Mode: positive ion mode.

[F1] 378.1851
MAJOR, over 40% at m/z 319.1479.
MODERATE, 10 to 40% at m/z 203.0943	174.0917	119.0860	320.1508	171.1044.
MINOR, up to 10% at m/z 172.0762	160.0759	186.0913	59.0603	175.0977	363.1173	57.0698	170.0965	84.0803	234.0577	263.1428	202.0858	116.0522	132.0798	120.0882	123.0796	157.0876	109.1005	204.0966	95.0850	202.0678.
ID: By mass alone: 119.0860 C9H11+, 59.0603 C2H7N2+. RT 1726 s.

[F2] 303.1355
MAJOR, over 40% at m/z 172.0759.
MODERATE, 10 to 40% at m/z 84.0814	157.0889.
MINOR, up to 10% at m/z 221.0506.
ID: By mass alone: 84.0814 C5H10N+. Candidate ion formulas, none certain: C16H19N2O4+ (81% of fragment height). RT 1727 s.

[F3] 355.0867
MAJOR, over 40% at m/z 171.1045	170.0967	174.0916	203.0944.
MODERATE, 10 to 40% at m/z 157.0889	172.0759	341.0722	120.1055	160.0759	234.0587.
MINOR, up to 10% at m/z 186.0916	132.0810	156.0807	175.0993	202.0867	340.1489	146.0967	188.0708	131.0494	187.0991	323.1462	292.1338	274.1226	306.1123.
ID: Candidate ion formulas, none certain: C17H15N4O3S+ (89% of fragment height). Top candidate: [M+H]+ of C17H14N4O3S. Under C17H15N4O3S+: main product ions: 341.0722 C16H13N4O3S+, 234.0587 C12H12NO2S+, 203.0944 C10H11N4O+, 202.0867 C12H12NO2+, 186.0916 C12H12NO+, 175.0993 C9H11N4+, 172.0759 C11H10NO+, 160.0759 C10H10NO+, 156.0807 C11H10N+, 132.0810 C9H10N+. RT 1727 s.

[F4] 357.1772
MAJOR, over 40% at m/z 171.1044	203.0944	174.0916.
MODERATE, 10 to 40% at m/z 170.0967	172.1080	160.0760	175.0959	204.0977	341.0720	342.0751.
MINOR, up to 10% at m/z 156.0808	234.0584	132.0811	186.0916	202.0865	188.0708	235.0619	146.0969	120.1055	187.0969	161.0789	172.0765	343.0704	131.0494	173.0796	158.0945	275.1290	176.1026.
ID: By mass alone: 132.0811 C9H10N+. RT 1727 s.

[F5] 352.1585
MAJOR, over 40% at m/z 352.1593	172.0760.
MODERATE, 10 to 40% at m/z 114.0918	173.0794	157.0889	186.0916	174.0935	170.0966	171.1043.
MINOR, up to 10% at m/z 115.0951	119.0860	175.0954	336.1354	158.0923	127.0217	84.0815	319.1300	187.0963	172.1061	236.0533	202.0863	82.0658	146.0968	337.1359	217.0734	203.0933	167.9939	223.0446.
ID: By mass alone: 119.0860 C9H11+, 114.0918 C6H12NO+, 84.0815 C5H10N+, 82.0658 C5H8N+. RT 1727 s.

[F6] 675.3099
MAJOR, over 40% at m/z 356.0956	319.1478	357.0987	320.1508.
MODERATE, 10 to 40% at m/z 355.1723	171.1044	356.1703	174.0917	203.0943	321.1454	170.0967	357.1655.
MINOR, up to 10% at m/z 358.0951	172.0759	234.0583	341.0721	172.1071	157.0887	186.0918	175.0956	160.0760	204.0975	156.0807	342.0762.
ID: Candidate ion formulas, none certain: C29H47N4O14+ (95% of fragment height). RT 1727 s.

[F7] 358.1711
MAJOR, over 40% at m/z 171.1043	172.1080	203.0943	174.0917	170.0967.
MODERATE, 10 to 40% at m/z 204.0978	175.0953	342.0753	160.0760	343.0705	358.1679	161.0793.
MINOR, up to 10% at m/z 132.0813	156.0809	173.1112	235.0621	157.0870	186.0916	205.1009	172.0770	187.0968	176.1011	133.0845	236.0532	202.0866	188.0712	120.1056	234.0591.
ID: By mass alone: 157.0870 C8H13O3+, 156.0809 C11H10N+, 132.0813 C9H10N+. RT 1728 s.

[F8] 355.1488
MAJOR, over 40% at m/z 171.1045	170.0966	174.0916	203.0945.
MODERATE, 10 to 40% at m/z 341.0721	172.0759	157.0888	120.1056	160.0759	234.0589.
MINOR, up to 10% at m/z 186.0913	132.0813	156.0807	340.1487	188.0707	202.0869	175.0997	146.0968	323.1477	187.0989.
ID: By mass alone: 132.0813 C9H10N+. Candidate ion formulas, none certain: C20H23N2O2S+ (72% of fragment height). RT 1728 s.

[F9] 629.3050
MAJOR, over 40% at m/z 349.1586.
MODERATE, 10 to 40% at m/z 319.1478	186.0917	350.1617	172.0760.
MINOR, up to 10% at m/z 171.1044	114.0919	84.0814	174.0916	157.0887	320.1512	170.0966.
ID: Candidate ion formulas, none certain: C31H46N2NaO10+ (94% of fragment height). RT 1728 s.

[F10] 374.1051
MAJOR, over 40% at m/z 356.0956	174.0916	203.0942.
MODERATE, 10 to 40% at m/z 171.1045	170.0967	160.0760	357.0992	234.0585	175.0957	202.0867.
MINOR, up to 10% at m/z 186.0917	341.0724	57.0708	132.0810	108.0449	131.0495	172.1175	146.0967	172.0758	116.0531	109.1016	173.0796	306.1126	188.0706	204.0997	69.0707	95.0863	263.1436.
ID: Losses from the precursor: H2O to 356.0956. By mass alone: 146.0967 C10H12N+, 132.0810 C9H10N+, 108.0449 C6H6NO+, 57.0708 C4H9+. RT 1728 s.

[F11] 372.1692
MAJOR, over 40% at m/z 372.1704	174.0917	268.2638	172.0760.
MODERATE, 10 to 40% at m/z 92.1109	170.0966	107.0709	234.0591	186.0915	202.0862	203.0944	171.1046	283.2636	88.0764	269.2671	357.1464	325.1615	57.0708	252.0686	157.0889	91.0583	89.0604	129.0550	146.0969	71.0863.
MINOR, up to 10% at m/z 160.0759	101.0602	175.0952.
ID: By mass alone: 146.0969 C10H12N+, 129.0550 C6H9O3+, 107.0709 C4H11O3+, 101.0602 C5H9O2+, 89.0604 C4H9O2+, 88.0764 C4H10NO+, 71.0863 C5H11+, 57.0708 C4H9+. RT 1728 s.

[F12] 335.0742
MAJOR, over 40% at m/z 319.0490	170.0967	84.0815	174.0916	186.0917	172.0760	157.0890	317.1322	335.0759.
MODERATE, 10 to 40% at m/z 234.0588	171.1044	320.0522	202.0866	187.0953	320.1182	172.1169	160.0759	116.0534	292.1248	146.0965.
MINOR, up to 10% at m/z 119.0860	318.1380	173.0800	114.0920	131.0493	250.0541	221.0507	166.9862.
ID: By mass alone: 119.0860 C9H11+, 114.0920 C6H12NO+, 84.0815 C5H10N+. RT 1728 s.

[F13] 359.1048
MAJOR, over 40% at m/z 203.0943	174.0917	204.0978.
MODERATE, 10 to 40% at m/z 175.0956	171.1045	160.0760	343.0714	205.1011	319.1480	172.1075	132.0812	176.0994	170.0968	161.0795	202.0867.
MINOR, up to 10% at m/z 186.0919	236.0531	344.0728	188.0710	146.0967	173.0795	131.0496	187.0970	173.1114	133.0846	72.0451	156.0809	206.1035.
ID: By mass alone: 146.0967 C10H12N+, 132.0812 C9H10N+. RT 1728 s.

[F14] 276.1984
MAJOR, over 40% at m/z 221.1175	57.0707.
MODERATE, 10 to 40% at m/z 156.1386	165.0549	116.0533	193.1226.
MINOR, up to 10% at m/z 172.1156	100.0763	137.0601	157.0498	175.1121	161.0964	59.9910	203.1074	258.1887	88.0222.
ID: By mass alone: 100.0763 C5H10NO+, 57.0707 C4H9+. RT 1729 s.

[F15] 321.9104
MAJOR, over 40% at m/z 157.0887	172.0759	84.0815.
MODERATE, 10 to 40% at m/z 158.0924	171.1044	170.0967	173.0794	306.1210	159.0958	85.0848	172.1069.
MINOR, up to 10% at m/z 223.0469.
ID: By mass alone: 84.0815 C5H10N+. RT 1730 s.

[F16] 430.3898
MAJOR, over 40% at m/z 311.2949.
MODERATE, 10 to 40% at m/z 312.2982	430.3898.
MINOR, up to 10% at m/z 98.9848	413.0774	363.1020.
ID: Ion formula probably C25H52NO4+. RT 1730 s.
Peak assignments: 311.2949 C20H39O2+; 430.3898 C25H52NO4+ (precursor)

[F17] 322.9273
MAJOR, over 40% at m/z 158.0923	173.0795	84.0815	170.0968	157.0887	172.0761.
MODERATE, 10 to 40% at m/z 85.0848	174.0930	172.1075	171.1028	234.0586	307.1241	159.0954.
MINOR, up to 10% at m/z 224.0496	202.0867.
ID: By mass alone: 84.0815 C5H10N+. RT 1730 s.

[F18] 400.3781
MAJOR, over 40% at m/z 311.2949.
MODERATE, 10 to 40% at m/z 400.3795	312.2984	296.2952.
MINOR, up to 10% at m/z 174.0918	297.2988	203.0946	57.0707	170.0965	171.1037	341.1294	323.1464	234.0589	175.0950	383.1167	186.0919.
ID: Candidate ion formulas, none certain: C24H50NO3+ (53% of fragment height). Top candidate: [M+H]+ of C24H49NO3. Under C24H50NO3+: fragment formulas: 311.2949 C20H39O2+, 296.2952 C19H38NO+. RT 1731 s.

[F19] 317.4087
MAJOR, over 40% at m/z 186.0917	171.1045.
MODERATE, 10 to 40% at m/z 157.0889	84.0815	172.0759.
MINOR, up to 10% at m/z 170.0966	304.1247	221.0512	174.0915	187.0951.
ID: By mass alone: 84.0815 C5H10N+. RT 1731 s.

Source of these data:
Source given for the study: environmental samples
Material: fracking fluid
Method: amino acid targeted analysis
Study: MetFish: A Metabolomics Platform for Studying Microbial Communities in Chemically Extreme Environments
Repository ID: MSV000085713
